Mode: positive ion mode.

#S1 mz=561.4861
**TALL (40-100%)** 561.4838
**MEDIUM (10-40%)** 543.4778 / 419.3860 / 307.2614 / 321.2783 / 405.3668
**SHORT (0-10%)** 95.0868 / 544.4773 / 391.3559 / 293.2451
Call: Ion formula probably C36H65O4+. A better scan would help confirm this. RT 7.2 min.
Fragment ions: 293.2451 = C19H33O2+; 307.2614 = C20H35O2+; 321.2783 = C21H37O2+; 391.3559 = C26H47O2+; 419.3860 = C28H51O2+; 543.4778 = C36H63O3+; 561.4838 = C36H65O4+ (precursor)

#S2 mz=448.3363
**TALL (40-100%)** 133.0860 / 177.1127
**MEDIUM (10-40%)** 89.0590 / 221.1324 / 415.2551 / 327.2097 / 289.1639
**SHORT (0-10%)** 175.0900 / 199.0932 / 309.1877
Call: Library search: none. Formula: undetermined. By mass alone: 133.0860 C6H13O3+, 89.0590 C4H9O2+. RT 7.3 min.

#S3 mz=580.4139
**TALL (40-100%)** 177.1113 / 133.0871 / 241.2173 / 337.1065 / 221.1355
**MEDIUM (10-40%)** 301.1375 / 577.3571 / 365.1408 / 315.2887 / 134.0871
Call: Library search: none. Formula: undetermined. RT 7.3 min.

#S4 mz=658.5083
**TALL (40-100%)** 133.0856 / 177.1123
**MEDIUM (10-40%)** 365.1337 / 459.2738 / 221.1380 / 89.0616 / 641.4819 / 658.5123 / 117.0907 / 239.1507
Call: C33H72NO11+; most likely C33H68O11 as [M+NH4]+. No structure assigned. Likely class: Organooxygen compounds. RT 7.3 min.
Chance of each structure for C33H68O11 [M+NH4]+: C13-Alcohol-10-ethoxylate, CCCCCCCCCCCCCOCCOCCOCCOCCOCCOCCOCCOCCOCCOCCO, p=18%; CC(C)CCCCCCCCCCOCCOCCOCCOCCOCCOCCOCCOCCOCCOCCO, p=7%; something else, p=75%
Fragment ions: 117.0907 = C6H13O2+; 133.0856 = C6H13O3+; 177.1123 = C8H17O4+; 221.1380 = C10H21O5+; 239.1507 = C13H21NO3+•; 641.4819 = C33H69O11+; 658.5123 = C33H72NO11+ (precursor)

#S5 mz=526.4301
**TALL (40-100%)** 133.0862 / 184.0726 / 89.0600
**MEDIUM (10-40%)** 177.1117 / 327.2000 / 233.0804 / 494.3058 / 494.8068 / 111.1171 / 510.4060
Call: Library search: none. Formula: undetermined. By mass alone: 133.0862 C6H13O3+, 111.1171 C8H15+, 89.0600 C4H9O2+. RT 7.4 min.

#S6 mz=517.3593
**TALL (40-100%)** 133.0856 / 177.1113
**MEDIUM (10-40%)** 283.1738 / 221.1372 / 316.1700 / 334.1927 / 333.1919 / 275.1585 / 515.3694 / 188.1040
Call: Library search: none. Formula: undetermined. By mass alone: 133.0856 C6H13O3+. RT 7.3 min.

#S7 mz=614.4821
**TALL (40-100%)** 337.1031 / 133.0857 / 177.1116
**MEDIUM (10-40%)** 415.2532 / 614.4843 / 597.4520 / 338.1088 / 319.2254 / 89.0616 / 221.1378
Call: C31H68NO10+; most likely C31H64O10 as [M+NH4]+. No structure assigned. Likely class: Organooxygen compounds. RT 7.3 min.
Fragment ions: 133.0857 = C6H13O3+; 177.1116 = C8H17O4+; 221.1378 = C10H21O5+; 319.2254 = C20H31O3+; 415.2532 = C18H39O10+; 614.4843 = C31H68NO10+ (precursor)

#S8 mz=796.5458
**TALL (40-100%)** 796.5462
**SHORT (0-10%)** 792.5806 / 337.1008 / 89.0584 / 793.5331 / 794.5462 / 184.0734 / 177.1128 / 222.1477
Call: Ion formula probably C44H79NO9P+. RT 7.3 min.

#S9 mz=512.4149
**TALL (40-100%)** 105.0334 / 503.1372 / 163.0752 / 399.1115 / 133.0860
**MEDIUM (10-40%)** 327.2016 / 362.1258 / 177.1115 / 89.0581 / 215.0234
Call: C26H58NO8+; most likely C26H54O8 as [M+NH4]+. No structure assigned. RT 7.1 min.

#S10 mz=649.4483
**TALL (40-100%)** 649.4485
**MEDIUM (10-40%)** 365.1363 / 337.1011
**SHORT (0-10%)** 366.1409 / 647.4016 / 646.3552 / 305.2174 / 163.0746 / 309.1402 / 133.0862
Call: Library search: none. Formula: undetermined. By mass alone: 133.0862 C6H13O3+. RT 7.2 min.

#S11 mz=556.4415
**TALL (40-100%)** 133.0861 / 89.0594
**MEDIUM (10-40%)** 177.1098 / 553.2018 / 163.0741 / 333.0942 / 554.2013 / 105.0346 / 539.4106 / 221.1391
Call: C28H62NO9+; most likely C28H58O9 as [M+NH4]+. No structure assigned. RT 7.1 min.

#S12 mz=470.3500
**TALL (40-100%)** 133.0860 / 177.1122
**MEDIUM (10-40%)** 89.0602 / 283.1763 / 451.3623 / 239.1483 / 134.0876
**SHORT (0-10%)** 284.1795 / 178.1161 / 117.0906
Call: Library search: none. Formula: undetermined. By mass alone: 133.0860 C6H13O3+, 89.0602 C4H9O2+. RT 7.3 min.

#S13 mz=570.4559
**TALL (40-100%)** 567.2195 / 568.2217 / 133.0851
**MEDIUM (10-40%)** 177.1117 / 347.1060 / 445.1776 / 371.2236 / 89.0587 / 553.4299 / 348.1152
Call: Ion formula probably C29H64NO9+. A better scan would help confirm this. Much of the strong signal is not assigned to this ion. RT 7.3 min.

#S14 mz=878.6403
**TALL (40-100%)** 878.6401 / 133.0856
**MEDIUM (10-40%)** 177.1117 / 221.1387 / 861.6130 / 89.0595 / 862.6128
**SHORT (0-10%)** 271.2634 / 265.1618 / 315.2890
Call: Ion formula probably C43H92NO16+. RT 7.2 min.
Chance of each structure for C43H88O16 [M+NH4]+: CCCCCCCCCCCCCOCCOCCOCCOCCOCCOCCOCCOCCOCCOCCOCCOCCOCCOCCOCCO, p=42%; CC(C)CCCCCCCCCCOCCOCCOCCOCCOCCOCCOCCOCCOCCOCCOCCOCCOCCOCCOCCO, p=7%; something else, p=51%
Fragment ions: 89.0595 = C4H9O2+; 133.0856 = C6H13O3+; 177.1117 = C8H17O4+; 221.1387 = C10H21O5+; 271.2634 = C17H35O2+; 315.2890 = C19H39O3+; 861.6130 = C43H89O16+; 878.6401 = C43H92NO16+ (precursor)

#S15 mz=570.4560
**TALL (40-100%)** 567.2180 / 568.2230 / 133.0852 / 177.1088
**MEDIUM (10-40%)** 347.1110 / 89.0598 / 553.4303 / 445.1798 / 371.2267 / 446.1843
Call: C29H64NO9+; most likely C29H60O9 as [M+NH4]+. No structure assigned. Much of the strong signal is not assigned to this ion. RT 7.4 min.

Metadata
Sample origin: Homo sapiens
Mass spectrometer: maXis
Study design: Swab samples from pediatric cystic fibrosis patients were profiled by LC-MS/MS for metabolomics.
Clinical group: pediatric cystic fibrosis
Method: maXis LC-MS/MS
Study: Pediatric CF samples
